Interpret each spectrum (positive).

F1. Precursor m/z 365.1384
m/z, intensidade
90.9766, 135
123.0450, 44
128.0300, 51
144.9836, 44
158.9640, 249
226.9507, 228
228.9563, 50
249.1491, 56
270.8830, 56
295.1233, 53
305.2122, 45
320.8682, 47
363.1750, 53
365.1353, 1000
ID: Ion formula probably C20H22NaO5+. A better scan would help confirm this. Eluted at 568 s.

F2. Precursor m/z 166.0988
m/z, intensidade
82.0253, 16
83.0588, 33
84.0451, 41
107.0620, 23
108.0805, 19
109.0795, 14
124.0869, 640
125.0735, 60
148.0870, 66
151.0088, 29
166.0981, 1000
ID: Ion C8H12N3O+, likely [M+H]+ of C8H11N3O; structure open. A better scan would help confirm this. Confidence 0.80. Eluted at 572 s.
Peaks:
- 166.0981 precursor
- 148.0870 C8H10N3+ (loss of H2O)
- 124.0869 C6H10N3+ (loss of C2H2O)
- 84.0451 C4H6NO+ (loss of C4H6N2)

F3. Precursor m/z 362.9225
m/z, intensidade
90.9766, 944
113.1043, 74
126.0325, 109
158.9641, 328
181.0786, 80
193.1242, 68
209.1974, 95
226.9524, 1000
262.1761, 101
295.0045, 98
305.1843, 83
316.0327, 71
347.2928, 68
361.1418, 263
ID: Reads as inorganic or metal-containing ion. Confidence 0.80. Eluted at 566 s.

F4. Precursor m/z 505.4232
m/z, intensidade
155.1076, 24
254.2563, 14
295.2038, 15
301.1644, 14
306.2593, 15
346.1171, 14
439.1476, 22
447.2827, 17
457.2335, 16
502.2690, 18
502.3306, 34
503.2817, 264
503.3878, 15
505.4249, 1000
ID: Ion formula C30H58NaO4+; adduct and structure open. Another ion of the same compound would help confirm this. Eluted at 570 s.

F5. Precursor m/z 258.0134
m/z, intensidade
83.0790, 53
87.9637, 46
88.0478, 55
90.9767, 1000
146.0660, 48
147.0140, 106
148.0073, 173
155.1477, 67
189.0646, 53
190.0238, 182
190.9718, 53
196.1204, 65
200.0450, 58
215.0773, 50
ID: Reads as inorganic or metal-containing ion. A better scan would help confirm this. Confidence 0.54. Eluted at 563 s.

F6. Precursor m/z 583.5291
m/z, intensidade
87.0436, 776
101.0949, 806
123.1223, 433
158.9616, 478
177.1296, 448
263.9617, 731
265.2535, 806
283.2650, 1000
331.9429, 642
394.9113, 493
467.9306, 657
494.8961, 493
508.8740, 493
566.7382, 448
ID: Ion formula probably C36H71O5+. Eluted at 563 s.

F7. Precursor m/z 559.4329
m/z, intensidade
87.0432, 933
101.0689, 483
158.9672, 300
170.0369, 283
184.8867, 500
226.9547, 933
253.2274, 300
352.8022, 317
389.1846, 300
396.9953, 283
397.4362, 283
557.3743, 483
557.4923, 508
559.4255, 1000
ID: Ion formula probably C35H59O5+. A better scan would help confirm this. Eluted at 565 s.

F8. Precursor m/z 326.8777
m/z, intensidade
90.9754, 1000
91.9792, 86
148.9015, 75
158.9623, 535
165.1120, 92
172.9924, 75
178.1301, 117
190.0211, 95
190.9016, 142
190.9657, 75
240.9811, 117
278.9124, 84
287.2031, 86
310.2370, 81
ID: Reads as salt cluster ion (C2H4O4Cl2F3Na3K+). A better scan would help confirm this. Confidence 0.93. Eluted at 562 s.

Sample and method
Species: Homo sapiens
MS platform: impact
Material: feces
Time: day 0
Extract: ethanol-water (9:1)
Clinical group: healthy
Method: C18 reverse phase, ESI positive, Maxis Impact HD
Dataset: Malawi Legume Study
Accession: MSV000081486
